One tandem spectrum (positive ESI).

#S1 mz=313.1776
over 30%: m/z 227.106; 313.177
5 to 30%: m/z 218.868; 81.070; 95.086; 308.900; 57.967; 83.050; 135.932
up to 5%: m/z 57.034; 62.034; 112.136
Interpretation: Small ions: 95.086 C7H11+, 81.070 C6H9+. No confident formula. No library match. Observed at 262 s.

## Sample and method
Sample origin: Euphorbiaceae
Instrument: Q-Exactive Plus
Preparation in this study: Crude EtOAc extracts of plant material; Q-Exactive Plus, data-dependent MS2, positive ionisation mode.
Study design: A collection of crude ethyl acetate extracts from New Caledonian Euphorbiaceae plant species, profiled by untargeted LC-MS/MS for natural product discovery and molecular networking. Each run is a different plant sample, so there is no designed comparison between conditions.
Extract: ethyl acetate
Setting: New Caledonia
Method: Q-Exactive Plus, ddMS2, positive mode
Material: plant crude extract
Study: New Caledonian Euphorbiaceae part1
Accession: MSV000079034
